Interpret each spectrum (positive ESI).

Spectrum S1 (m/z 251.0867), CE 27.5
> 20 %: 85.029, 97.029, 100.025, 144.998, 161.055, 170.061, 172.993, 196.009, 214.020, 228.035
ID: Fragments with one fitting formula: 97.029 C5H5O2+, 85.029 C4H5O2+.

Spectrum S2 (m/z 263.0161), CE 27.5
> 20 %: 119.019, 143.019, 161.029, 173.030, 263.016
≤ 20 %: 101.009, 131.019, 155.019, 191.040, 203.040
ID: Unknown.

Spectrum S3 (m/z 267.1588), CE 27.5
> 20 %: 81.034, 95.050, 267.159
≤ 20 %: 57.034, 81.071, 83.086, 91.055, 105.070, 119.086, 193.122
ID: Ion C15H23O4+, likely [M+H]+ of C15H22O4; structure open.
Ranked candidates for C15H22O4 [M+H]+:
  O=C(CCCCCCCc1ccco1)OCC1CO1 (in silico) 0.14
  none of these 0.86
Fragment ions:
  267.159 C15H23O4+ (precursor)
  193.122 C12H17O2+
  119.086 C9H11+
  105.070 C8H9+
  95.050 C6H7O+
  91.055 C7H7+
  83.086 C6H11+
  81.071 C6H9+
  81.034 C5H5O+
  57.034 C3H5O+

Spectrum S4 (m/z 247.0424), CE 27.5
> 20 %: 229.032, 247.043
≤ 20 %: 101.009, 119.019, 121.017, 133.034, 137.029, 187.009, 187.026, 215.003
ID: Ion C7H12NaO8+, likely [M+Na]+ of C7H12O8; structure open.

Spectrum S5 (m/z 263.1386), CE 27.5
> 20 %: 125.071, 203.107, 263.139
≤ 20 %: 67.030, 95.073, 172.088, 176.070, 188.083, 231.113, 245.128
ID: Ion C14H19N2O3+, likely [M+H]+ of C14H18N2O3; structure open.
Ranked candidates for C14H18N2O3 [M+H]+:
  COc1ccc(C2=NNC(=O)C(C)C2C)cc1OC 0.10
  Reposal, CCC1(C2=CC3CCC(C2)C3)C(=O)NC(=O)NC1=O 0.09
  none of these 0.81
Fragment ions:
  263.139 C14H19N2O3+ (precursor)
  245.128 C14H17N2O2+
  231.113 C13H15N2O2+
  203.107 C13H15O2+
  188.083 C12H12O2+•
  176.070 C10H10NO2+
  172.088 C12H12O+•
  125.071 C6H9N2O+
  67.030 C3H3N2+

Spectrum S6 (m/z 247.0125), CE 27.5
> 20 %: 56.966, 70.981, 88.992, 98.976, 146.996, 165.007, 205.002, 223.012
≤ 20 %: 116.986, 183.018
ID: Likely calcium adduct ion: CaC7H11O7+.

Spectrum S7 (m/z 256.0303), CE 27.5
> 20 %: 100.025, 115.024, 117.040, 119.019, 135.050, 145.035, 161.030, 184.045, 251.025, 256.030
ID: Unassigned.

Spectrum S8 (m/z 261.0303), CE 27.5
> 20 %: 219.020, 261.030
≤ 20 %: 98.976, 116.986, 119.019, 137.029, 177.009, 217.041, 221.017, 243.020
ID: Neutral losses: H2O to 243.020, C2H2O to 219.020, CO2 to 217.041.

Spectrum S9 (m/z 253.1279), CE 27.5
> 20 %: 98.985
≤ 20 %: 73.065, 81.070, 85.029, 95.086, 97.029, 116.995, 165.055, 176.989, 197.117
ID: Ion formula probably C10H21O7+. The call may need more than this one scan. Much of the strong signal is not assigned to this ion.

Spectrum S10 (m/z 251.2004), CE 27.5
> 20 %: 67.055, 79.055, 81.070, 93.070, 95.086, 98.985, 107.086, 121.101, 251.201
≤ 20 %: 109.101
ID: Ion formula C16H27O2+; adduct and structure open.
Fragment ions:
  251.201 C16H27O2+ (precursor)
  121.101 C9H13+
  109.101 C8H13+
  107.086 C8H11+
  95.086 C7H11+
  93.070 C7H9+
  81.070 C6H9+
  79.055 C6H7+
  67.055 C5H7+

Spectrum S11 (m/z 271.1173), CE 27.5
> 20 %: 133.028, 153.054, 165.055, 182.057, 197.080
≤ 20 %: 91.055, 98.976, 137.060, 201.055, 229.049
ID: Ion C13H19O6+, likely [M+H]+ of C13H18O6; structure open.
Fragment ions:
  201.055 C12H9O3+
  197.080 C10H13O4+
  182.057 C9H10O4+•
  165.055 C9H9O3+
  153.054 C8H9O3+
  137.060 C8H9O2+
  133.028 C8H5O2+
  91.055 C7H7+

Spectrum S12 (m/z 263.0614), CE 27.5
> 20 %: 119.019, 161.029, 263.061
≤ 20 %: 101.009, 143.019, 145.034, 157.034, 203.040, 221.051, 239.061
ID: Neutral losses: C2H2O to 221.051, C2H4O2 to 203.040, C6H10O5 to 101.009.

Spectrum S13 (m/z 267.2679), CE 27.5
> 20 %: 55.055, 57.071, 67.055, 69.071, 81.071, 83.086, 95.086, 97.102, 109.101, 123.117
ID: Tentatively the lipid FOH 18:2 (C18H34O, [M+H]+).
Fragment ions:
  123.117 C9H15+
  109.101 C8H13+
  97.102 C7H13+
  95.086 C7H11+
  83.086 C6H11+
  81.071 C6H9+
  69.071 C5H9+
  67.055 C5H7+
  57.071 C4H9+
  55.055 C4H7+

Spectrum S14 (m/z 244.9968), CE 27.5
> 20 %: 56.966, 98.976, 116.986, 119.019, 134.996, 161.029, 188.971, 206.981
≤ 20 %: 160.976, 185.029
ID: Likely calcium adduct ion: CaC7H9O7+.

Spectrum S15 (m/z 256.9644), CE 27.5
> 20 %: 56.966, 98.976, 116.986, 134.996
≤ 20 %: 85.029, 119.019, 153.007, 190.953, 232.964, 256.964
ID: Likely inorganic or metal-containing ion.

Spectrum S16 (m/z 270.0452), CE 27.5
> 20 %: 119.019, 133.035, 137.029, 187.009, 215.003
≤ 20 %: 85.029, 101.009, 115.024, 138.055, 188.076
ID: Fragments with one fitting formula: 85.029 C4H5O2+.

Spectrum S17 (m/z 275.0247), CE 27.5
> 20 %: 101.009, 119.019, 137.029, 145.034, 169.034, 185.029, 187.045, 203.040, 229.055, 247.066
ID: No confident match or formula.

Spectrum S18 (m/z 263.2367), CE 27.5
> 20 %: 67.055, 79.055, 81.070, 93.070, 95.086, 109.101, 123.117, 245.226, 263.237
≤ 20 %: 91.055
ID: Ion formula C18H31O+; adduct and structure open. Likely class: Fatty Acyls.
Fragment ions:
  263.237 C18H31O+ (precursor)
  245.226 C18H29+
  123.117 C9H15+
  109.101 C8H13+
  95.086 C7H11+
  93.070 C7H9+
  91.055 C7H7+
  81.070 C6H9+
  79.055 C6H7+
  67.055 C5H7+

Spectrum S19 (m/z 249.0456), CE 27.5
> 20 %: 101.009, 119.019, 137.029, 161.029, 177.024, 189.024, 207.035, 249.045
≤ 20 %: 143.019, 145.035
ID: Neutral losses: C2H2O to 207.035, C2H4O2 to 189.024.

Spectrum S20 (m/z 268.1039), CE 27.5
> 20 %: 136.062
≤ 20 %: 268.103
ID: [M+H]+ of C10H13N5O4, probably Adenosine, Nc1ncnc2c1ncn2C1OC(CO)C(O)C1O.
Ranked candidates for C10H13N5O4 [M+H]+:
  Adenosine, Nc1ncnc2c1ncn2C1OC(CO)C(O)C1O 0.81
  none of these 0.19
Fragment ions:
  268.103 C10H14N5O4+ (precursor)
  136.062 C5H6N5+ protonated adenine

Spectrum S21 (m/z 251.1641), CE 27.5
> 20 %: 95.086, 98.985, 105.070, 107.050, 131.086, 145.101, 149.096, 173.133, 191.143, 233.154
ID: Ion C15H23O3+, likely [M+H]+ of C15H22O3; structure open.
Fragment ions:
  233.154 C15H21O2+
  191.143 C13H19O+
  173.133 C13H17+
  149.096 C10H13O+
  145.101 C11H13+
  131.086 C10H11+
  107.050 C7H7O+
  105.070 C8H9+
  95.086 C7H11+

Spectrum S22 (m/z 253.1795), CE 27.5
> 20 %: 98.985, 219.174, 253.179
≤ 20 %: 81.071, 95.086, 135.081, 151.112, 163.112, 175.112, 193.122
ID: Ion C15H25O3+, likely [M+H]+ of C15H24O3; structure open. Much of the strong signal is not assigned to this ion.

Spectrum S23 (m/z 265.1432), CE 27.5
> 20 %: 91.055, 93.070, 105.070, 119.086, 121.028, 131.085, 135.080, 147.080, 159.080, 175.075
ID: Neutral losses: C6H10O4 to 119.086. Fragments with one fitting formula: 135.080 C9H11O+, 131.085 C10H11+, 119.086 C9H11+, 105.070 C8H9+, 93.070 C7H9+, 91.055 C7H7+. Often a marker: 91.055 (benzyl or tropylium); isomers are possible.

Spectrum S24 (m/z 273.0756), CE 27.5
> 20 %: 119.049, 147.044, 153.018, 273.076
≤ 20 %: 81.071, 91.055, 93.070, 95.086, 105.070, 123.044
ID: [M+H]+ of C15H12O5; best candidate, uncertain: Naringenin chalcone, O=C(C=Cc1ccc(O)cc1)c1c(O)cc(O)cc1O.
Ranked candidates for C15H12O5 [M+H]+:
  Naringenin chalcone, O=C(C=Cc1ccc(O)cc1)c1c(O)cc(O)cc1O 0.62
  naringenin, O=C1CC(c2ccc(O)cc2)Oc2cc(O)cc(O)c21 0.20
  6,7,4'-trihydroxyflavanone, O=C1CC(c2ccc(O)cc2)Oc2cc(O)c(O)cc21 0.03
  4,2',3',4'-Tetrahydroxychalcone, O=C(C=Cc1ccc(O)cc1)c1ccc(O)c(O)c1O 0.03
  none of these 0.12
Fragment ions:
  273.076 C15H13O5+ (precursor)
  153.018 C7H5O4+
  147.044 C9H7O2+
  123.044 C7H7O2+
  119.049 C8H7O+
  105.070 C8H9+
  93.070 C7H9+
  91.055 C7H7+

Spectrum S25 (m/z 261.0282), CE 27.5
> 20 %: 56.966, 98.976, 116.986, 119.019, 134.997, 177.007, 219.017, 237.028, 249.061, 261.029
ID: Likely calcium adduct ion: CaC8H13O7+.

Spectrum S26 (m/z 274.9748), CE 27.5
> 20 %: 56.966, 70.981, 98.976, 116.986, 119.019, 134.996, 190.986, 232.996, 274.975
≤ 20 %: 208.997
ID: Likely inorganic or metal-containing ion.

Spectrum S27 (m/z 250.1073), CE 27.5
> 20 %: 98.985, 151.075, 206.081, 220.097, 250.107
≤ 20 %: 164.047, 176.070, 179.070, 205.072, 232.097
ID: Ion formula probably C13H16NO4+.
Fragment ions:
  250.107 C13H16NO4+ (precursor)
  232.097 C13H14NO3+
  220.097 C12H14NO3+
  206.081 C11H12NO3+
  179.070 C10H11O3+
  176.070 C10H10NO2+
  164.047 C9H8O3+•
  151.075 C9H11O2+

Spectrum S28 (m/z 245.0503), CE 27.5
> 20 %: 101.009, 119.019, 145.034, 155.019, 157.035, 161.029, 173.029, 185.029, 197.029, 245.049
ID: Neutral losses: C2H4O2 to 185.029.

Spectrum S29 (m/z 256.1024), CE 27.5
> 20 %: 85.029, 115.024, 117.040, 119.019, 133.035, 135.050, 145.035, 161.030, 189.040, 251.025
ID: Fragments with one fitting formula: 85.029 C4H5O2+.

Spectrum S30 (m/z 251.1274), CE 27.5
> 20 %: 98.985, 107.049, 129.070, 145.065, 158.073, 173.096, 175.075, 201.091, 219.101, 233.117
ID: Neutral losses: H2O to 233.117, CH4O to 219.101. Fragments with one fitting formula: 129.070 C10H9+, 107.049 C7H7O+.

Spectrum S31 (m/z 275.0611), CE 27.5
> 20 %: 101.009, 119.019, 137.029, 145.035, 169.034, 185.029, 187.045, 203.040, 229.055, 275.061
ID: Neutral losses: CH2O2 to 229.055.

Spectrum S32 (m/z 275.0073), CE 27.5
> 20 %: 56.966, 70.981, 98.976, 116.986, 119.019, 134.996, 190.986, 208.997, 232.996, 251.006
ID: Likely calcium adduct ion: CaC8H11O8+.

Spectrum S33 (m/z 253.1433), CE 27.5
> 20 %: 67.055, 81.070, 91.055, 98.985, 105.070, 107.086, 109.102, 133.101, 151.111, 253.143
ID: Ion formula C14H21O4+; adduct and structure open.
Fragment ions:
  253.143 C14H21O4+ (precursor)
  151.111 C10H15O+
  133.101 C10H13+
  109.102 C8H13+
  107.086 C8H11+
  105.070 C8H9+
  91.055 C7H7+
  81.070 C6H9+
  67.055 C5H7+

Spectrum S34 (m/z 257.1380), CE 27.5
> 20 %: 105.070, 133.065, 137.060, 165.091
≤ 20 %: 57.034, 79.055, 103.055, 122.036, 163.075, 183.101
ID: [M+H]+ of C13H20O5; best candidate, uncertain: 2-[4-(3-Hydroxypropyl)-2-methoxyphenoxy]-1,3-propanediol, COc1cc(CCCO)ccc1OC(CO)CO. Likely class: Phenol ethers.
Ranked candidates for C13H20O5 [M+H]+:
  2-[4-(3-Hydroxypropyl)-2-methoxyphenoxy]-1,3-propanediol, COc1cc(CCCO)ccc1OC(CO)CO 0.65
  none of these 0.35
Fragment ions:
  183.101 C10H15O3+
  165.091 C10H13O2+
  163.075 C10H11O2+
  137.060 C8H9O2+
  133.065 C9H9O+
  105.070 C8H9+
  79.055 C6H7+
  57.034 C3H5O+

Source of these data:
Study organism: Cinnamomum camphora
Instrument: Q Exactive
Study: Reference metabolome of Cinnamomum camphora, several tissues, redundant spectra removed
